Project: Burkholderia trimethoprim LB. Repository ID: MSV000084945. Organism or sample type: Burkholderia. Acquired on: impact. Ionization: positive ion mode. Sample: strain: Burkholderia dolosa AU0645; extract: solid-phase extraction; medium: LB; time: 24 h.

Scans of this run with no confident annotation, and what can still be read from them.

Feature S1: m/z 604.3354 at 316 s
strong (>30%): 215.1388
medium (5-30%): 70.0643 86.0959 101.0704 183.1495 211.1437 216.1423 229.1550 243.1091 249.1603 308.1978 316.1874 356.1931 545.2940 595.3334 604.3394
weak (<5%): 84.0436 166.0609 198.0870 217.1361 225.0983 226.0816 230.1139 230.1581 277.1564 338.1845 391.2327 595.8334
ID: Low-mass fragments fit 101.0704 C4H9N2O+, 86.0959 C5H12N+, 70.0643 C4H8N+. Often a marker: 70.0643 (proline immonium); isomers are possible. No confident formula. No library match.

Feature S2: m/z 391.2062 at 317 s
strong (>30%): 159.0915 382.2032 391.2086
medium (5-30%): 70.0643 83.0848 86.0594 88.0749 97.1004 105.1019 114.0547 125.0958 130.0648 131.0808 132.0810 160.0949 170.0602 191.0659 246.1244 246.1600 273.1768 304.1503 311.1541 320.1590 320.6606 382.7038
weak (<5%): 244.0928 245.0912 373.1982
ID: Low-mass fragments fit 131.0808 C5H11N2O2+, 97.1004 C7H13+, 88.0749 C4H10NO+, 86.0594 C4H8NO+, 70.0643 C4H8N+. Often a marker: 70.0643 (proline immonium); isomers are possible. No confident formula. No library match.

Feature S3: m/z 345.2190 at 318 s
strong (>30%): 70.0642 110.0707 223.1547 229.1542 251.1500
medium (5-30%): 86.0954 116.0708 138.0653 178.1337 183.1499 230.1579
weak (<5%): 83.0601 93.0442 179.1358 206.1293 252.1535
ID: Low-mass fragments fit 138.0653 C6H8N3O+, 116.0708 C5H10NO2+, 110.0707 C5H8N3+, 86.0954 C5H12N+, 70.0642 C4H8N+. Often a marker: 110.0707 (histidine immonium), 86.0954 (leucine or isoleucine immonium), 70.0642 (proline immonium); isomers are possible. No confident formula. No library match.

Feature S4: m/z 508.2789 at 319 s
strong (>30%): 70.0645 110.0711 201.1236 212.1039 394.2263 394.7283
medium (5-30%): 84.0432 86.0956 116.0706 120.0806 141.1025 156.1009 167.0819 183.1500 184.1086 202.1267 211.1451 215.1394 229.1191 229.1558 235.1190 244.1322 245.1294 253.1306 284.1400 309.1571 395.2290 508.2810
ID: Low-mass fragments fit 116.0706 C5H10NO2+, 86.0956 C5H12N+, 84.0432 C4H6NO+, 70.0645 C4H8N+. Often a marker: 86.0956 (leucine or isoleucine immonium), 70.0645 (proline immonium); isomers are possible. No confident formula. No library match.

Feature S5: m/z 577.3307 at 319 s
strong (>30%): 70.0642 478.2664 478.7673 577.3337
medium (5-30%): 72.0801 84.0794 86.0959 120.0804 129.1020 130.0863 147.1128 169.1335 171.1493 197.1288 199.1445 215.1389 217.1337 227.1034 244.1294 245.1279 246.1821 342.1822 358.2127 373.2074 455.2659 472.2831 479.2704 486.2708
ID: Mass differences fit C3H9NO2 to 486.2708. Low-mass fragments fit 171.1493 C9H19N2O+, 169.1335 C9H17N2O+, 129.1020 C6H13N2O+, 72.0801 C4H10N+, 70.0642 C4H8N+. Often a marker: 70.0642 (proline immonium); isomers are possible. No confident formula. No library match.

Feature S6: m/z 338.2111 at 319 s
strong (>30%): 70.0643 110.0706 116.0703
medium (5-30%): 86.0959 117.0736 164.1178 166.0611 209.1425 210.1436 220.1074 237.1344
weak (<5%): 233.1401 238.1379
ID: Low-mass fragments fit 116.0703 C5H10NO2+, 110.0706 C5H8N3+, 86.0959 C5H12N+, 70.0643 C4H8N+. Often a marker: 110.0706 (histidine immonium), 86.0959 (leucine or isoleucine immonium), 70.0643 (proline immonium); isomers are possible. No confident formula. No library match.

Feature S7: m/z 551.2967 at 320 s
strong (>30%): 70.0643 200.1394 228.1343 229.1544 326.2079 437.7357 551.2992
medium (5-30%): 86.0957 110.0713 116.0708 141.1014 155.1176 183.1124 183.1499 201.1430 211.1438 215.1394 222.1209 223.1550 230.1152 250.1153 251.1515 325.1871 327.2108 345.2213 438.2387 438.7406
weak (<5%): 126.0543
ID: Low-mass fragments fit 155.1176 C8H15N2O+, 116.0708 C5H10NO2+, 86.0957 C5H12N+, 70.0643 C4H8N+. Often a marker: 86.0957 (leucine or isoleucine immonium), 70.0643 (proline immonium); isomers are possible. No confident formula. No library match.

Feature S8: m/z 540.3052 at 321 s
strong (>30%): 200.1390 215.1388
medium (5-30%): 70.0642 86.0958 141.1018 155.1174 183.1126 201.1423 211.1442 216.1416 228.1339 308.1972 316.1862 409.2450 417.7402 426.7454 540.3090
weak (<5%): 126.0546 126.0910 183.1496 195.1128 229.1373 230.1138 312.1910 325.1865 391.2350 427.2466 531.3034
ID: Low-mass fragments fit 155.1174 C8H15N2O+, 141.1018 C7H13N2O+, 86.0958 C5H12N+, 70.0642 C4H8N+. Often a marker: 86.0958 (leucine or isoleucine immonium), 70.0642 (proline immonium); isomers are possible. No confident formula. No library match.

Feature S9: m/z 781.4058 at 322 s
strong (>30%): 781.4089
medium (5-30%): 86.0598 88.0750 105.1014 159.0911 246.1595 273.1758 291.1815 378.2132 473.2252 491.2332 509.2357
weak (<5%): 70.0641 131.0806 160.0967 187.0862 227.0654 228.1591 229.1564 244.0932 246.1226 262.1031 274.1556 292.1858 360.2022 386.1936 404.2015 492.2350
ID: Low-mass fragments fit 159.0911 C10H11N2+, 105.1014 C4H13N2O+, 88.0750 C4H10NO+, 86.0598 C4H8NO+, 70.0641 C4H8N+. Often a marker: 159.0911 (tryptophan immonium), 70.0641 (proline immonium); isomers are possible. No confident formula. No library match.

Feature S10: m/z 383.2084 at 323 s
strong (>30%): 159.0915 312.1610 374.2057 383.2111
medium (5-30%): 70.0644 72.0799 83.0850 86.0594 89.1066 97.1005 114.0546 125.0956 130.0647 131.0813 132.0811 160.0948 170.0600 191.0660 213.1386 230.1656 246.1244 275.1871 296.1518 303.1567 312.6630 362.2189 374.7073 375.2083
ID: Low-mass fragments fit 130.0647 C9H8N+, 125.0956 C8H13O+, 97.1005 C7H13+, 86.0594 C4H8NO+, 72.0799 C4H10N+. Often a marker: 130.0647 (indole methylene); isomers are possible. No confident formula. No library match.

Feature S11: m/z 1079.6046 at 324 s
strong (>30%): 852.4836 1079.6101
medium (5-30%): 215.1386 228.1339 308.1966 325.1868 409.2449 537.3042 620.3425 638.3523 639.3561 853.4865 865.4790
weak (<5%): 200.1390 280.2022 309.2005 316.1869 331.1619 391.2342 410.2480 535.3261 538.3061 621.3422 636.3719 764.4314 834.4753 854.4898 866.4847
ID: [M+H]+ of C49H82N12O15; a weak lead is CCC(C)C(NC(=O)C(N)CC(N)=O)C(=O)N1CCCC1C(=O)N1CCCC1C(=O)NC(CC(C)C)C(=O)NC(C(=O)NC(CCC(N)=O)C(=O)NC(C(=O)N1CCCC1C(=O)NC(C(=O)O)C(C)C)C(C)O)C(C)O or something close to it. Class: Polypeptides. Estimated probability 0.51.
Structure candidates for C49H82N12O15 [M+H]+, most likely first: CCC(C)C(NC(=O)C(N)CC(N)=O)C(=O)N1CCCC1C(=O)N1CCCC1C(=O)NC(CC(C)C)C(=O)NC(C(=O)NC(CCC(N)=O)C(=O)NC(C(=O)N1CCCC1C(=O)NC(C(=O)O)C(C)C)C(C)O)C(C)O 0.23 | none of these 0.77

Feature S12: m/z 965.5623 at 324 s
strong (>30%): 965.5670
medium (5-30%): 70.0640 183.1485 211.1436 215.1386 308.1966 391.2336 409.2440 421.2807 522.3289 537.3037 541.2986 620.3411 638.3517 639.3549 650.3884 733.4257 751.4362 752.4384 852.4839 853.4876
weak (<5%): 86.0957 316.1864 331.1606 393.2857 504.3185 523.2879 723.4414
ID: Peaks explained: 852.4839 C44H66N7O10+, 211.1436 C11H19N2O2+, 183.1485 C10H19N2O+. [M+H]+ of C45H76N10O13; a weak lead is CCC(C)C(N)C(=O)N1CCCC1C(=O)N1CCCC1C(=O)NC(CC(C)C)C(=O)NC(C(=O)NC(CCC(N)=O)C(=O)NC(C(=O)N1CCCC1C(=O)NC(C(=O)O)C(C)C)C(C)O)C(C)O or something close to it. Estimated probability 0.52.
Structure candidates for C45H76N10O13 [M+H]+, most likely first: CCC(C)C(N)C(=O)N1CCCC1C(=O)N1CCCC1C(=O)NC(CC(C)C)C(=O)NC(C(=O)NC(CCC(N)=O)C(=O)NC(C(=O)N1CCCC1C(=O)NC(C(=O)O)C(C)C)C(C)O)C(C)O 0.52 | none of these 0.48

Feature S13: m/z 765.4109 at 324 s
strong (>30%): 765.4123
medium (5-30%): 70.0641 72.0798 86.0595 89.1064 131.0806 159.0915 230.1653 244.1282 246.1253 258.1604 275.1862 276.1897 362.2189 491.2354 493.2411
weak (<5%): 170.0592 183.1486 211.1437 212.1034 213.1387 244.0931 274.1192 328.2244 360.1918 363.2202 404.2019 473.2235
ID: Fragment formulas: 493.2411 C26H37O9+, 275.1862 C15H23N4O+, 159.0915 C10H11N2+. Tentative composition C35H57N8O11+. Estimated probability 0.50.

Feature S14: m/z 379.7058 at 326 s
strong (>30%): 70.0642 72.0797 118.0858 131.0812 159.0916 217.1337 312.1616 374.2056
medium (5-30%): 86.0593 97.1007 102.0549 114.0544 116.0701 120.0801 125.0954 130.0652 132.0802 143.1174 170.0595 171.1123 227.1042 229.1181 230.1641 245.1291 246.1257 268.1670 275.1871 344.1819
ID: Low-mass fragments fit 143.1174 C7H15N2O+, 118.0858 C5H12NO2+, 102.0549 C4H8NO2+, 72.0797 C4H10N+, 70.0642 C4H8N+. Often a marker: 70.0642 (proline immonium); isomers are possible. No confident formula. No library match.

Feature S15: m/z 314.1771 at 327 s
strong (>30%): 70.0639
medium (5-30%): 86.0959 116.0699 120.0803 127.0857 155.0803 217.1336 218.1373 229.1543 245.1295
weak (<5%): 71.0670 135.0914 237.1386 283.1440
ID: Low-mass fragments fit 116.0699 C5H10NO2+, 86.0959 C5H12N+, 70.0639 C4H8N+. Often a marker: 70.0639 (proline immonium); isomers are possible. Tentative formulas, best first: C16H28NO3S+, score 0.22. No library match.

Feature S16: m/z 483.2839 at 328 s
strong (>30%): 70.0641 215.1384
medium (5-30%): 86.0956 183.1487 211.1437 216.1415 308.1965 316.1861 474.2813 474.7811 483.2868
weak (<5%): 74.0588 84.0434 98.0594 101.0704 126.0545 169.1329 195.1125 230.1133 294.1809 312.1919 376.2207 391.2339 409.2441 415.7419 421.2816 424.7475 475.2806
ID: Low-mass fragments fit 86.0956 C5H12N+, 70.0641 C4H8N+. Often a marker: 70.0641 (proline immonium); isomers are possible. No confident formula. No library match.

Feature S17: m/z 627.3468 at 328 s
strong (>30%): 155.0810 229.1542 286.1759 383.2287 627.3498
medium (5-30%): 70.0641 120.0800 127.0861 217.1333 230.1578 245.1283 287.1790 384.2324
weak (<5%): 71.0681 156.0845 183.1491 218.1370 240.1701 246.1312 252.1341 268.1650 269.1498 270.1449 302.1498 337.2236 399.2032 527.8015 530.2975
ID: [M+H]+ of C32H46N6O7; probably Isoleucine, L-prolyl-phenylalanyl-prolylglycyl-prolyl-, CCC(C)C(NC(=O)C1CCCN1C(=O)CNC(=O)C1CCCN1C(=O)C(Cc1ccccc1)NC(=O)C1CCCN1)C(=O)O or a near isomer. Estimated probability 0.71.
Structure candidates for C32H46N6O7 [M+H]+, most likely first: Isoleucine, L-prolyl-phenylalanyl-prolylglycyl-prolyl-, CCC(C)C(NC(=O)C1CCCN1C(=O)CNC(=O)C1CCCN1C(=O)C(Cc1ccccc1)NC(=O)C1CCCN1)C(=O)O 0.71 | CC(C)CC(NC(=O)C1CCCN1C(=O)CNC(=O)C1CCCN1C(=O)C(Cc1ccccc1)NC(=O)C1CCCN1)C(=O)O (in silico) 0.03 | none of these 0.26

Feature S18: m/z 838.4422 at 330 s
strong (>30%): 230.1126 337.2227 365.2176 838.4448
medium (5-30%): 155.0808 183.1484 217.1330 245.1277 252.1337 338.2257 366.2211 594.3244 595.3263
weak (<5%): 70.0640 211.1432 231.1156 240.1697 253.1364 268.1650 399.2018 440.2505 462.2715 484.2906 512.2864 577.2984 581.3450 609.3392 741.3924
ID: Fragment formulas: 337.2227 C17H29N4O3+, 252.1337 C12H18N3O3+, 245.1277 C14H17N2O2+, 183.1484 C10H19N2O+. [M+H]+ of C41H59N9O10; a weak lead is CCC(C)C(NC(=O)C1CCCN1C(=O)CNC(=O)C1CCCN1C(=O)C(Cc1ccccc1)NC(=O)C1CCCN1)C(=O)N1CCCC1C(=O)NC(CC(N)=O)C(=O)O or something close to it. Class: Peptidomimetics. Estimated probability 0.51.
Structure candidates for C41H59N9O10 [M+H]+, most likely first: CCC(C)C(NC(=O)C1CCCN1C(=O)CNC(=O)C1CCCN1C(=O)C(Cc1ccccc1)NC(=O)C1CCCN1)C(=O)N1CCCC1C(=O)NC(CC(N)=O)C(=O)O 0.51 | CC(C)CC(NC(=O)C1CCCN1C(=O)CNC(=O)C1CCCN1C(=O)C(Cc1ccccc1)NC(=O)C1CCCN1)C(=O)N1CCCC1C(=O)NC(CC(N)=O)C(=O)O (in silico) 0.05 | none of these 0.44

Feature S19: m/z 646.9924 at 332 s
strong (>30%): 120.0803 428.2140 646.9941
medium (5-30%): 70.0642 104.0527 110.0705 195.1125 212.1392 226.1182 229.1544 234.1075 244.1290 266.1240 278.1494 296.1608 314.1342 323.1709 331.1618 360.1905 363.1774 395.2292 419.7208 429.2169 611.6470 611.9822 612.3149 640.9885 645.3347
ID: Low-mass fragments fit 110.0705 C5H8N3+, 70.0642 C4H8N+. Often a marker: 70.0642 (proline immonium); isomers are possible. No confident formula. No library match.
